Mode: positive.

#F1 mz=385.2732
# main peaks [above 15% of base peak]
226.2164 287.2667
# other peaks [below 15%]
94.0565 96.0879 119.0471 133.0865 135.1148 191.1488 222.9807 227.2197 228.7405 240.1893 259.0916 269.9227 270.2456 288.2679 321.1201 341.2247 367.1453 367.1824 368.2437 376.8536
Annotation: Ranked ion formulas (unconfirmed): C20H37N2O5+ (49% of fragment height). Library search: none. It comes off at 5.0 min.

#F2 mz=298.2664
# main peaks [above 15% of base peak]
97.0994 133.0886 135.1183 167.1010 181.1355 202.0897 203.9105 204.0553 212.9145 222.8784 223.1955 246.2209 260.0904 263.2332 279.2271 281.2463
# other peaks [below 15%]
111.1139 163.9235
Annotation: Small ions: 97.0994 C7H13+. No formula scored well. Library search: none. It comes off at 6.4 min.

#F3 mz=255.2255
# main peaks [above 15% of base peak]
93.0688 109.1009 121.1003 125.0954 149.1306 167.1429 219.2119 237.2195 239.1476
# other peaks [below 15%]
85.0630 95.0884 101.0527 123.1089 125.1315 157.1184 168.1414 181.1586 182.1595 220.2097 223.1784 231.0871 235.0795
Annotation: No formula scored well. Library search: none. It comes off at 6.0 min.

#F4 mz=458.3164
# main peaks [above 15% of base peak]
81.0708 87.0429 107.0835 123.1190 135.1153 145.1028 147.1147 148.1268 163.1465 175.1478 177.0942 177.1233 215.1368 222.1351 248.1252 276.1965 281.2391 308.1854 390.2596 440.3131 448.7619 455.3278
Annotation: Small ions: 87.0429 C4H7O2+, 81.0708 C6H9+. No formula scored well. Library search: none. It comes off at 7.0 min.

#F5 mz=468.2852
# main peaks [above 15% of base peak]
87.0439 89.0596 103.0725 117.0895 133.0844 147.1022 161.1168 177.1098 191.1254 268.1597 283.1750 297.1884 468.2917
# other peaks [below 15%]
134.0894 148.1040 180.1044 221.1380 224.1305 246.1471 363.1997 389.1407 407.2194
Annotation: Small ions: 89.0596 C4H9O2+, 87.0439 C4H7O2+. Possible markers: 89.0596 (polyethylene glycol unit). No formula scored well. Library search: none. It comes off at 4.5 min.

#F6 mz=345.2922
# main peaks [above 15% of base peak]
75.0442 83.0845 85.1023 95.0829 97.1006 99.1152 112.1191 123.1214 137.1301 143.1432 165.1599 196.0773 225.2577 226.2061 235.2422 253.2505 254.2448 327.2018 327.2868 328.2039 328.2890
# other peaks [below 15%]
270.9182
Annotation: Small ions: 99.1152 C7H15+, 97.1006 C7H13+, 85.1023 C6H13+, 83.0845 C6H11+, 75.0442 C3H7O2+. No formula scored well. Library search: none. It comes off at 7.4 min.

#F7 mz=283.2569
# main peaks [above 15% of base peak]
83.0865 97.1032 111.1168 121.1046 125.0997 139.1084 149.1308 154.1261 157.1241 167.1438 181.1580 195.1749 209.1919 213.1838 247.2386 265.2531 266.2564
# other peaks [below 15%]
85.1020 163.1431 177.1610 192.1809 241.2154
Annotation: Small ions: 83.0865 C6H11+. No formula scored well. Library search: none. It comes off at 6.4 min.

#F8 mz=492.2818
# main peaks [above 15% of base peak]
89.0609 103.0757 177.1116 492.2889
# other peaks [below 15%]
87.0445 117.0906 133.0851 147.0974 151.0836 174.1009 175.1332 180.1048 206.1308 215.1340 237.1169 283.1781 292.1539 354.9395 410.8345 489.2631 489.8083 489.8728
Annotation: Small ions: 89.0609 C4H9O2+, 87.0445 C4H7O2+. Possible markers: 89.0609 (polyethylene glycol unit). No formula scored well. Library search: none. It comes off at 4.5 min.

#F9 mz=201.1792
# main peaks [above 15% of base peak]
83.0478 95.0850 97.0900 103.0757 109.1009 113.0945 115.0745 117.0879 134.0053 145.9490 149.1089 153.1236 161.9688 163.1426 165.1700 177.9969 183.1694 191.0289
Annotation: Mass differences fit H2O to 183.1694. No formula scored well. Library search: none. It comes off at 6.3 min.

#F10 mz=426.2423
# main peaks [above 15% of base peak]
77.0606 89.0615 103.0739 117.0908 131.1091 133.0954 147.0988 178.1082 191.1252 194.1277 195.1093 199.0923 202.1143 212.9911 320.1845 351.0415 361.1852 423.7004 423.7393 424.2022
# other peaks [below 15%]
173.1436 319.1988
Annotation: Small ions: 133.0954 C5H13N2O2+, 89.0615 C4H9O2+, 77.0606 C3H9O2+. Possible markers: 89.0615 (polyethylene glycol unit). No formula scored well. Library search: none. It comes off at 4.4 min.

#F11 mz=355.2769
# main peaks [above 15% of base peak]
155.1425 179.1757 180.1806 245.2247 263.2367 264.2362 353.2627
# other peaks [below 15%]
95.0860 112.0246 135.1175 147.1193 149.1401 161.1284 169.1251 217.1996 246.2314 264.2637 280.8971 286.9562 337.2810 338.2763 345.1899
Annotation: Small ions: 149.1401 C5H17N4O+, 135.1175 C10H15+. Ranked ion formulas (unconfirmed): C20H39N2OS+ (52% of fragment height). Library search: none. It comes off at 7.0 min.

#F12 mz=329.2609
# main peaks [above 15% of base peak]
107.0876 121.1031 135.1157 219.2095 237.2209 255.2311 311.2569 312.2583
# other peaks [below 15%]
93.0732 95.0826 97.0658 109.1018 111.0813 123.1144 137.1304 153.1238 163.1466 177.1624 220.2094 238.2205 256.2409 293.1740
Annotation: Small ions: 121.1031 C9H13+, 109.1018 C8H13+. No formula scored well. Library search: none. It comes off at 6.7 min.

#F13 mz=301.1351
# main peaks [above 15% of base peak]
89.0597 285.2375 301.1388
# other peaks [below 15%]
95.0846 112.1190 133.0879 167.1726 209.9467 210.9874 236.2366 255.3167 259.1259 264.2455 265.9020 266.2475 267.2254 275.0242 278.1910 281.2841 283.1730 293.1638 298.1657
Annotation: Mass differences fit C2H2O to 259.1259. Small ions: 89.0597 C4H9O2+. Possible markers: 89.0597 (polyethylene glycol unit). No formula scored well. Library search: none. It comes off at 6.2 min.

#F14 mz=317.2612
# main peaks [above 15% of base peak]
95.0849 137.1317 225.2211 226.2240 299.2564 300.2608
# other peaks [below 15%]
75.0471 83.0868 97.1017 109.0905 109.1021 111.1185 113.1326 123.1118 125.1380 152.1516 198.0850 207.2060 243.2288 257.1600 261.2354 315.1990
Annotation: Small ions: 113.1326 C8H17+, 111.1185 C8H15+, 109.1021 C8H13+, 97.1017 C7H13+, 83.0868 C6H11+. No formula scored well. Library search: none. It comes off at 6.8 min.

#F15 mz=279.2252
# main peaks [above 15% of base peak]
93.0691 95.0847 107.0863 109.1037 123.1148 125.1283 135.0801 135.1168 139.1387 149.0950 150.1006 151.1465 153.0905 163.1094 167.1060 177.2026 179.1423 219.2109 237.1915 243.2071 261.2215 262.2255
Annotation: No formula scored well. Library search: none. It comes off at 6.3 min.

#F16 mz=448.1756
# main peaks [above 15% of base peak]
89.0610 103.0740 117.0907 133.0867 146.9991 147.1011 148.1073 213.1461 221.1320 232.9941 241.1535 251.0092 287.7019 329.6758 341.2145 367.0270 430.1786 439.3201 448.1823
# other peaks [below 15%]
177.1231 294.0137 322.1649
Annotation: Small ions: 89.0610 C4H9O2+. Possible markers: 89.0610 (polyethylene glycol unit). No formula scored well. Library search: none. It comes off at 4.2 min.

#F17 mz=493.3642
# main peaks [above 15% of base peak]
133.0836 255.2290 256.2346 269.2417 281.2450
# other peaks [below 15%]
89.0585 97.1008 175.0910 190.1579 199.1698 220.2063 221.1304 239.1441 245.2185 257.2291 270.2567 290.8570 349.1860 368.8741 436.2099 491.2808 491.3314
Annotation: Small ions: 97.1008 C7H13+, 89.0585 C4H9O2+. No formula scored well. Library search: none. It comes off at 7.0 min.

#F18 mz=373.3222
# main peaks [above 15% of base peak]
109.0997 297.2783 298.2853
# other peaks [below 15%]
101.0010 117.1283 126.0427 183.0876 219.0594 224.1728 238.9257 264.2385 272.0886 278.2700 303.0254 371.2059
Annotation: Small ions: 117.1283 C7H17O+. Ranked ion formulas (unconfirmed): C22H46O2P+ (40% of fragment height). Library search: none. It comes off at 8.2 min.

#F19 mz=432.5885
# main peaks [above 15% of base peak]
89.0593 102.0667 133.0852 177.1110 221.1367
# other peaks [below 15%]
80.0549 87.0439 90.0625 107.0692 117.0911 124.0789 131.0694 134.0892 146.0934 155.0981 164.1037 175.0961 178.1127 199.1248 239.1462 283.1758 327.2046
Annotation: Small ions: 107.0692 C4H11O3+, 89.0593 C4H9O2+, 87.0439 C4H7O2+. Possible markers: 89.0593 (polyethylene glycol unit). No formula scored well. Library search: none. It comes off at 3.7 min.

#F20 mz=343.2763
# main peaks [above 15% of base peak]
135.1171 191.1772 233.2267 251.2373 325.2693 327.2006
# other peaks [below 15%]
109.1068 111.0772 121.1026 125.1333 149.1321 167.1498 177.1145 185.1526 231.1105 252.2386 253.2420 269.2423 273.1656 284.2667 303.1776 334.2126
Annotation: Small ions: 125.1333 C9H17+, 121.1026 C9H13+. Ranked ion formulas (unconfirmed): C20H40O2P+ (57% of fragment height). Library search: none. It comes off at 7.0 min.

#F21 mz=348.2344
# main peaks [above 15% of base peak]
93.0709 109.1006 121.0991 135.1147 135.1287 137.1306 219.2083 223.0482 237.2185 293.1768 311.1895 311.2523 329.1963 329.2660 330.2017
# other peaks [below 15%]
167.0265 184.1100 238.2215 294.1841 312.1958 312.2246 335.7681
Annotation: Small ions: 93.0709 C7H9+. No formula scored well. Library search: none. It comes off at 6.8 min.

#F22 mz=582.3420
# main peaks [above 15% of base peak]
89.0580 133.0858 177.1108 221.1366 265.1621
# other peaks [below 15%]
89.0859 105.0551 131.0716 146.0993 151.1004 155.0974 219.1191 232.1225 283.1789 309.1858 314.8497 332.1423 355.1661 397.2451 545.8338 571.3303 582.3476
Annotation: Small ions: 89.0580 C4H9O2+. Possible markers: 89.0580 (polyethylene glycol unit). Ranked ion formulas (unconfirmed): C34H48NO7+ (81% of fragment height). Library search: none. It comes off at 3.6 min.

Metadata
Organism: Homo sapiens
MS platform: maXis
Material: facial skin swab
Extract: ethanol-water 1:1
Clinical group: healthy
Method: C18 reverse phase, ESI positive, maXis
Data set: Shiseido skin samples
Keywords: skin, beauty products
